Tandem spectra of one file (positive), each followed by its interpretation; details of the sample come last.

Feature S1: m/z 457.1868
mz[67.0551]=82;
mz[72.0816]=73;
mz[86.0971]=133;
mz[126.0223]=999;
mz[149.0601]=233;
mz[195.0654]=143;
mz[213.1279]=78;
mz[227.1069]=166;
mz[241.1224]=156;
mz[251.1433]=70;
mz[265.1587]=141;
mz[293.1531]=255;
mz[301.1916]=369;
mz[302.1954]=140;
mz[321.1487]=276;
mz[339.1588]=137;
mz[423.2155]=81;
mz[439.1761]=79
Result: Probably not a sample metabolite as such: calcium adduct ion, CaC16H35NO11+. Retention time: 27.0 min.

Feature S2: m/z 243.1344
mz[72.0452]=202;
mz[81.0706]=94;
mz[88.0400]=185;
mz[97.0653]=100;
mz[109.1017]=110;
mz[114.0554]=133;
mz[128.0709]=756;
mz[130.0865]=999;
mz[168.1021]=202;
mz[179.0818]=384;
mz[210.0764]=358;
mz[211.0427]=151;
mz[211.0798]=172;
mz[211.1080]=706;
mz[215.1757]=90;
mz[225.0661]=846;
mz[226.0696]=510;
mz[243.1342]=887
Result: Small ions: 130.0865 C6H12NO2+, 128.0709 C6H10NO2+, 114.0554 C5H8NO2+, 109.1017 C8H13+, 97.0653 C6H9O+, 88.0400 C3H6NO2+. Retention time: 26.4 min.

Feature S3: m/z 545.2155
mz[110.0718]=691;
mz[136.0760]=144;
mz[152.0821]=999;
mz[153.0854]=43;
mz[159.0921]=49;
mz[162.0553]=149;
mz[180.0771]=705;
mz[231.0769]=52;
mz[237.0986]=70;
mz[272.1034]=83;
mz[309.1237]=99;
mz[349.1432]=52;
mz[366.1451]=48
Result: Small ions: 152.0821 C7H10N3O+, 136.0760 C8H10NO+, 110.0718 C5H8N3+. Commonly read as 110.0718 (histidine immonium), though other structures fit. Retention time: 26.6 min.

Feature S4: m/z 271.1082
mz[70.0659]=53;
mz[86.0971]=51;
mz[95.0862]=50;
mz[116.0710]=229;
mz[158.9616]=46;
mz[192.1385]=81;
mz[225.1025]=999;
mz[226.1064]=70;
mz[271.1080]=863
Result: Small ions: 116.0710 C5H10NO2+, 95.0862 C7H11+. Retention time: 26.6 min.

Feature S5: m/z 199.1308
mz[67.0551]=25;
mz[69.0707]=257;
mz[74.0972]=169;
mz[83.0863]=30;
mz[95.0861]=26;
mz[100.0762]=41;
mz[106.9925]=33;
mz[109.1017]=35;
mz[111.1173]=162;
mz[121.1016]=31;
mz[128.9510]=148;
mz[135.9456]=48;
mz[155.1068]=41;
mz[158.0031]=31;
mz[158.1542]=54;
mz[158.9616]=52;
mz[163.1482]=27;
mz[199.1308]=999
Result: Small ions: 155.1068 C9H15O2+. Retention time: 26.5 min.

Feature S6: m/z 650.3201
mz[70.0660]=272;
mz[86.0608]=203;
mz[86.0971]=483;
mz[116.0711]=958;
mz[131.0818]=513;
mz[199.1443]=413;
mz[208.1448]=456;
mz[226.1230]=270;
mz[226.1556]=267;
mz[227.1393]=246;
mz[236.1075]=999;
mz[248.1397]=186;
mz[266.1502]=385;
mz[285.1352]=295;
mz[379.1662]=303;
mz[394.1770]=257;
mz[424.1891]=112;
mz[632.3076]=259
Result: Small ions: 131.0818 C5H11N2O2+, 116.0711 C5H10NO2+. Retention time: 26.6 min.

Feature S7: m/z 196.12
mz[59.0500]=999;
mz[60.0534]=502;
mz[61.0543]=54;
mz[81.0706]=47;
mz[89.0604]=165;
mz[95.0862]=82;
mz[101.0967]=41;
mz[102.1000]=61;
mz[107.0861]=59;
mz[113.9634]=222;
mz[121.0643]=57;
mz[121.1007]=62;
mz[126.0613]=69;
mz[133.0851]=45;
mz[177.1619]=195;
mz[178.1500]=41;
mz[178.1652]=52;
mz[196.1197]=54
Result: No annotation. Retention time: 27.1 min.

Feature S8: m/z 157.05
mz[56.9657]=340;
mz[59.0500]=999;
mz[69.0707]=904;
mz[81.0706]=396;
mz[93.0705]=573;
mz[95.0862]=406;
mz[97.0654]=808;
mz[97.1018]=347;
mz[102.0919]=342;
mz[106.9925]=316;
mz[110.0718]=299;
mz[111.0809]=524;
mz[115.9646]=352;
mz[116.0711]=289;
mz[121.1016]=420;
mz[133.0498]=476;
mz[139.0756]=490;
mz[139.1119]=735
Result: Small ions: 97.0654 C6H9O+. Retention time: 27.1 min.

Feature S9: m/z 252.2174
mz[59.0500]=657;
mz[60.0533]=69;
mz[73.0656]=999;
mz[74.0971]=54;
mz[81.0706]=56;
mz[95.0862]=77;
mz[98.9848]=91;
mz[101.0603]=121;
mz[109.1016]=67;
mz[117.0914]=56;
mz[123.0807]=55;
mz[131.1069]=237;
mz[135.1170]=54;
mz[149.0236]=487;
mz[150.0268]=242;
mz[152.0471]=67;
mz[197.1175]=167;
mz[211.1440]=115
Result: No confident match or formula. Retention time: 26.6 min.

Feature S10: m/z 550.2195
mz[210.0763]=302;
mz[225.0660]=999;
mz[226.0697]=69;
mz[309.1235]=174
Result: No annotation. Retention time: 26.9 min.

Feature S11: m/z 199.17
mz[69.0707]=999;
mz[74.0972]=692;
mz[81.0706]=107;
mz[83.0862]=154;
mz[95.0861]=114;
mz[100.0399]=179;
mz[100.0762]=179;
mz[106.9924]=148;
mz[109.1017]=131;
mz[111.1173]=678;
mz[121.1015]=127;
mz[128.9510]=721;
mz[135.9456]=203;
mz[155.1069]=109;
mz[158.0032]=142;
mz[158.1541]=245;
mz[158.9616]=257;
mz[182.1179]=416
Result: Small ions: 158.1541 C9H20NO+, 155.1069 C9H15O2+, 111.1173 C8H15+, 109.1017 C8H13+, 95.0861 C7H11+. Retention time: 26.6 min.

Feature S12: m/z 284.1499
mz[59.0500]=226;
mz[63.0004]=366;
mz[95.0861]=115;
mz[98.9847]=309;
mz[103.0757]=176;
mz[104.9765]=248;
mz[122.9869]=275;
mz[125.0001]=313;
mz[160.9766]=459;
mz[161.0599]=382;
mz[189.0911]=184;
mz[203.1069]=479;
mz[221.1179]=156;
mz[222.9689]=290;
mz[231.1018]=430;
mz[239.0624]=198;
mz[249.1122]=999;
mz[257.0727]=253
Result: Small ions: 103.0757 C5H11O2+, 95.0861 C7H11+. Retention time: 26.5 min.

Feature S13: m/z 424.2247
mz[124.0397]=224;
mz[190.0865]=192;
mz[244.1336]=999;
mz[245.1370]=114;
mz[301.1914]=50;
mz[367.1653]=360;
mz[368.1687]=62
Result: Small ions: 124.0397 C6H6NO2+. Retention time: 26.8 min.

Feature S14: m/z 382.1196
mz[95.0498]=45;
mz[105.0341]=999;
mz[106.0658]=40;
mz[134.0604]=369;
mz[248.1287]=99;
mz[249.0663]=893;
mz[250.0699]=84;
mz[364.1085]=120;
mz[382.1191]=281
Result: Unassigned. Retention time: 27.1 min.

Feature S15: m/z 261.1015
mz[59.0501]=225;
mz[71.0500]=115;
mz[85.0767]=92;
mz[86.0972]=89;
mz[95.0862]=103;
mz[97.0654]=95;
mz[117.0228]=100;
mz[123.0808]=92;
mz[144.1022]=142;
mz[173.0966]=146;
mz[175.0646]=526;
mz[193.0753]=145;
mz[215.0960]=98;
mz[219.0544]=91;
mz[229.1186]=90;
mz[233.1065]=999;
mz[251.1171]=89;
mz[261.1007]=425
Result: Small ions: 144.1022 C7H14NO2+, 123.0808 C8H11O+, 97.0654 C6H9O+, 95.0862 C7H11+, 85.0767 C4H9N2+. Retention time: 27.1 min.

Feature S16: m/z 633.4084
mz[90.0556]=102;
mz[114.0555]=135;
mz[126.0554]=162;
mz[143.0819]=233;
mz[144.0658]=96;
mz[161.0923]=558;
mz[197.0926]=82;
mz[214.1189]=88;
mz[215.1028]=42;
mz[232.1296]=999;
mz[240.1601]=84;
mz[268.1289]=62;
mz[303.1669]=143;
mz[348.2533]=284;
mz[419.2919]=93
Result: Small ions: 161.0923 C6H13N2O3+, 144.0658 C6H10NO3+, 143.0819 C6H11N2O2+, 126.0554 C6H8NO2+, 114.0555 C5H8NO2+, 90.0556 C3H8NO2+. Retention time: 26.5 min.

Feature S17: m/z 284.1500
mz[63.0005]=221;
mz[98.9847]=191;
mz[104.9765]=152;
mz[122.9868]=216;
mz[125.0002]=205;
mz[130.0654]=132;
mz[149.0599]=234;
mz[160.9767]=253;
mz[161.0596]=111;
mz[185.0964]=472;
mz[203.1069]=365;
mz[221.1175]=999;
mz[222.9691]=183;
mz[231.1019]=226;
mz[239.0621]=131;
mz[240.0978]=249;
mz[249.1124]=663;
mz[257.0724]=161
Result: No annotation. Retention time: 27.1 min.

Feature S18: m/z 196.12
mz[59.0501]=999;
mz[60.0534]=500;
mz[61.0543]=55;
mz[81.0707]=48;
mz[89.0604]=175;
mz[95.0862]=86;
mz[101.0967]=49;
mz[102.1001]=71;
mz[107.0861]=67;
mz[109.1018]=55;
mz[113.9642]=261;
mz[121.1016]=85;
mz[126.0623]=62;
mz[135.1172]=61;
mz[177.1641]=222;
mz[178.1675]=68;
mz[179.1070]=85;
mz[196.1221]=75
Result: Small ions: 121.1016 C9H13+. Retention time: 26.4 min.

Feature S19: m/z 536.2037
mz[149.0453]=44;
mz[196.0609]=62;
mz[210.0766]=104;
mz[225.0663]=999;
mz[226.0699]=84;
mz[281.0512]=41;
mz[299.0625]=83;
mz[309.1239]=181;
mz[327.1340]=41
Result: No annotation. Retention time: 26.9 min.

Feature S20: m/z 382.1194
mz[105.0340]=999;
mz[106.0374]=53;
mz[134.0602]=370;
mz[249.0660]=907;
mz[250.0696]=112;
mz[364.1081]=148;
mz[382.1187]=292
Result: Unknown. Retention time: 26.4 min.

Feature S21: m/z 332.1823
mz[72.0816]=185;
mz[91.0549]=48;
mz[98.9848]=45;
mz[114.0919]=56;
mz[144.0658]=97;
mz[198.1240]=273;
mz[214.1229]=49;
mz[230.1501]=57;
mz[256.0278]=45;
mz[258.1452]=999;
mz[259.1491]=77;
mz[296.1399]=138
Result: Small ions: 144.0658 C6H10NO3+, 114.0919 C6H12NO+. Retention time: 27.1 min.

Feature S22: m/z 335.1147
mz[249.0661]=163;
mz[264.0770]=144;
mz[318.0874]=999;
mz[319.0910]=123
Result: No annotation. Retention time: 27.1 min.

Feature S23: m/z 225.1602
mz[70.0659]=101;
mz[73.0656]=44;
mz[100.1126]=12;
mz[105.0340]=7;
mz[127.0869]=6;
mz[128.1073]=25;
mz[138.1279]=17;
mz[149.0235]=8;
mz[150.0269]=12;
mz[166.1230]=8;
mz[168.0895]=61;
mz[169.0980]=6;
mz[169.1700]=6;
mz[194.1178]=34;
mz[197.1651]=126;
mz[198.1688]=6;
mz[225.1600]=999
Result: Small ions: 169.0980 C8H13N2O2+, 166.1230 C10H16NO+, 138.1279 C9H16N+, 128.1073 C7H14NO+, 100.1126 C6H14N+. Retention time: 26.5 min.

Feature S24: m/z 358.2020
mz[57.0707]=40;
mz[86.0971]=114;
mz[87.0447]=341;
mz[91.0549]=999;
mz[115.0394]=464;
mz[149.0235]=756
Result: Small ions: 115.0394 C5H7O3+, 91.0549 C7H7+, 87.0447 C4H7O2+. Commonly read as 91.0549 (benzyl or tropylium), though other structures fit. Retention time: 26.5 min.

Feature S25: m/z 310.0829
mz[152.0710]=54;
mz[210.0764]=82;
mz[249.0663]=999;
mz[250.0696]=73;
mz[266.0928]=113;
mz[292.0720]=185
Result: Small ions: 152.0710 C8H10NO2+. Retention time: 26.5 min.

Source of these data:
Species: Aspergillus terreus
MS platform: Q Exactive
Study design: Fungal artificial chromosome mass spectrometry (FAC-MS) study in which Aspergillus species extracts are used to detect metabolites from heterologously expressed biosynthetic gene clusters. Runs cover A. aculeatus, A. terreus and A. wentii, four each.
Study: FAC-MS A terreus
Keywords: FAC-MS
MassIVE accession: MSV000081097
